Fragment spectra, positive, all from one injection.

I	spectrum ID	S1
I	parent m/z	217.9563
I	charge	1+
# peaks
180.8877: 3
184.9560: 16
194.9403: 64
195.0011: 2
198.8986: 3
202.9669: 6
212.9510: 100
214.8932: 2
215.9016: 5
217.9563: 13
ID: Likely inorganic or metal-containing ion. Eluted at 5.2 min.

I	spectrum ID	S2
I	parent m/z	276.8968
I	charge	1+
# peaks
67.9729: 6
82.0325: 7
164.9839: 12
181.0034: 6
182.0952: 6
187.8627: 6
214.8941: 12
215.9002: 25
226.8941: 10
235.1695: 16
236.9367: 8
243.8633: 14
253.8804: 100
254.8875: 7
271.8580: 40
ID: Likely inorganic or metal-containing ion. Eluted at 1.2 min.

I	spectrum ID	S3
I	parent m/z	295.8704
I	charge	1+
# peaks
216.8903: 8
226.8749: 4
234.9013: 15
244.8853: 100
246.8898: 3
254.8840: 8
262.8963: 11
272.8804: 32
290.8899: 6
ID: Likely inorganic or metal-containing ion. Eluted at 2.6 min.

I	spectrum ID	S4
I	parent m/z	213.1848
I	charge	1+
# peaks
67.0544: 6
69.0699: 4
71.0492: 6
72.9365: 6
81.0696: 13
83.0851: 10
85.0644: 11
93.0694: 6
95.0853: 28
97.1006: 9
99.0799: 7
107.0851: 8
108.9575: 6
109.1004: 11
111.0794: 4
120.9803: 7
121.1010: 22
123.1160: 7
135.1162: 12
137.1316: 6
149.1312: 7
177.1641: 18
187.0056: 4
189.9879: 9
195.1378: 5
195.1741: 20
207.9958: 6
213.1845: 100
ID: Ion C13H25O2+, likely [M+H]+ of C13H24O2; structure open. Eluted at 0.8 min.
Peaks: m/z 213.1845 C13H25O2+ precursor; m/z 195.1741 C13H23O+; m/z 177.1641 C13H21+; m/z 149.1312 C11H17+; m/z 137.1316 C10H17+; m/z 135.1162 C10H15+; m/z 123.1160 C9H15+; m/z 111.0794 C7H11O+; m/z 109.1004 C8H13+; m/z 107.0851 C8H11+; m/z 99.0799 C6H11O+; m/z 97.1006 C7H13+; m/z 95.0853 C7H11+; m/z 93.0694 C7H9+; m/z 85.0644 C5H9O+; m/z 83.0851 C6H11+; m/z 81.0696 C6H9+; m/z 71.0492 C4H7O+; m/z 69.0699 C5H9+; m/z 67.0544 C5H7+

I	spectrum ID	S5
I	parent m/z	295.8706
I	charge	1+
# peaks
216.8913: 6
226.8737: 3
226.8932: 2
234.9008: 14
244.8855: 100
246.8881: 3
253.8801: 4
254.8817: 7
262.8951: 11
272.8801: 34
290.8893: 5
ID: Likely inorganic or metal-containing ion. Eluted at 1.5 min.

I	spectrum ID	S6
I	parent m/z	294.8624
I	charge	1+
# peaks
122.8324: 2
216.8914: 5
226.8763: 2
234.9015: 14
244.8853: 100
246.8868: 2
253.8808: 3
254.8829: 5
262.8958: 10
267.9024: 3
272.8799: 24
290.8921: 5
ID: Likely inorganic or metal-containing ion. Eluted at 2.7 min.

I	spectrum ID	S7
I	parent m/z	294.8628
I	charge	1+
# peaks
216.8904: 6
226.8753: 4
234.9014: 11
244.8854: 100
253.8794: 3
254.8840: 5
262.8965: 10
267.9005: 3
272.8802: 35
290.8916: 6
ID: Likely inorganic or metal-containing ion. Eluted at 2.0 min.

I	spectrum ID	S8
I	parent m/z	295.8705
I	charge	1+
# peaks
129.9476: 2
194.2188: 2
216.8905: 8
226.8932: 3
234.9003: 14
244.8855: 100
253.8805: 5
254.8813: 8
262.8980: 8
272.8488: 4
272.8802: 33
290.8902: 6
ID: Likely inorganic or metal-containing ion. Eluted at 0.8 min.

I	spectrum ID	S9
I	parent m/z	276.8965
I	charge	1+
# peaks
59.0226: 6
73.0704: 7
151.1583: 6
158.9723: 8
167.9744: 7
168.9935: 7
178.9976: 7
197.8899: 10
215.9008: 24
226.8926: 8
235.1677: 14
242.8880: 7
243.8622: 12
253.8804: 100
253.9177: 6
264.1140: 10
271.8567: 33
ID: Likely inorganic or metal-containing ion. Eluted at 1.6 min.

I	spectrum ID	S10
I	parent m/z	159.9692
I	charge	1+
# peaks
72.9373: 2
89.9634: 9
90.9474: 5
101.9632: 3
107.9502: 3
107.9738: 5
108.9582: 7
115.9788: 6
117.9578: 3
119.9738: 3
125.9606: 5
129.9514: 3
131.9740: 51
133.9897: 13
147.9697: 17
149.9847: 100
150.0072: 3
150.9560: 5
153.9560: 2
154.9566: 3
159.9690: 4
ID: Likely inorganic or metal-containing ion. Eluted at 0.7 min.

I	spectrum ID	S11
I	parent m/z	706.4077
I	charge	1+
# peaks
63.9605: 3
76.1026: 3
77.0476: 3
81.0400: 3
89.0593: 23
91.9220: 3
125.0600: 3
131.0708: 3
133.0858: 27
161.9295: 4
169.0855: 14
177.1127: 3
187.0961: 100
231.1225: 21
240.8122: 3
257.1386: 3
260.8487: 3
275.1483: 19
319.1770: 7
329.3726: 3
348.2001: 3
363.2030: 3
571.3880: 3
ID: Tentative formulas, best first: C38H61NO9P+, score 0.29. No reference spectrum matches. Eluted at 5.4 min.

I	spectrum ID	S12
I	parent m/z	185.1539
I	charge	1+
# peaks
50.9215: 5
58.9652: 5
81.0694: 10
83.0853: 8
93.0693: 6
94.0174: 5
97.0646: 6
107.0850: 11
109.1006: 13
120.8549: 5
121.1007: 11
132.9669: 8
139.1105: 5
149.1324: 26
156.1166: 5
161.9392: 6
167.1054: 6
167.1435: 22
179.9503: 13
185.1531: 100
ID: Precursor loses H2O to 167.1435, 2 H2O to 149.1324. Tentative formulas, best first: C11H21O2+, score 0.72. Under C11H21O2+: fragments: 167.1435 C11H19O+, 149.1324 C11H17+, 139.1105 C9H15O+, 121.1007 C9H13+, 109.1006 C8H13+, 107.0850 C8H11+, 97.0646 C6H9O+, 93.0693 C7H9+, 83.0853 C6H11+, 81.0694 C6H9+. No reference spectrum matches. Eluted at 0.6 min.

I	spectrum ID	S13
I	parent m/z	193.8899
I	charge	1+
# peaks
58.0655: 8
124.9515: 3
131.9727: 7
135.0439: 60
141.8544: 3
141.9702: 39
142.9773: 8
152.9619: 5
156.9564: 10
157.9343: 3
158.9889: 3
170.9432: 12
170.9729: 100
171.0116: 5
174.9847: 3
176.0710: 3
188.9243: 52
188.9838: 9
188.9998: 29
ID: Likely inorganic or metal-containing ion. Eluted at 0.6 min.

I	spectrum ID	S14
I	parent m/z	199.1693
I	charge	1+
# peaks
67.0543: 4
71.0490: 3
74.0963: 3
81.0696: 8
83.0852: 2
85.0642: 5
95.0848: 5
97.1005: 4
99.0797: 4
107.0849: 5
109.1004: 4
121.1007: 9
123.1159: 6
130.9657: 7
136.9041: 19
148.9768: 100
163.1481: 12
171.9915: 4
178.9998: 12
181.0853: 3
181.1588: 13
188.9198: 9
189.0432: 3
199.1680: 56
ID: Ion C12H23O2+, likely [M+H]+ of C12H22O2; structure open. Eluted at 0.8 min.

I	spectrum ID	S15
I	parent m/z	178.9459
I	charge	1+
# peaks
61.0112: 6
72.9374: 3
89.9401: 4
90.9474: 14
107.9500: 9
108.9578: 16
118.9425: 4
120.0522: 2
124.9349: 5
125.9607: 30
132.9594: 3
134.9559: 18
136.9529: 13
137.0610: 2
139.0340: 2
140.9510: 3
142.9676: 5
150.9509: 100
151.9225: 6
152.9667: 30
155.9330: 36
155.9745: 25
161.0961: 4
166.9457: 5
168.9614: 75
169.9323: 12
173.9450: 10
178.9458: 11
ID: Precursor loses CO to 150.9509, CO2 to 134.9559. No formula scored well. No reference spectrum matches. Eluted at 0.7 min.

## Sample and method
Acquired on: LTQ Orbitrap Elite
Study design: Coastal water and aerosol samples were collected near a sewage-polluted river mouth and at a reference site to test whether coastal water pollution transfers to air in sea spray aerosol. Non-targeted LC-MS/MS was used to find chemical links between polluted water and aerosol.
Sample metadata: run type: pooled QC
Title: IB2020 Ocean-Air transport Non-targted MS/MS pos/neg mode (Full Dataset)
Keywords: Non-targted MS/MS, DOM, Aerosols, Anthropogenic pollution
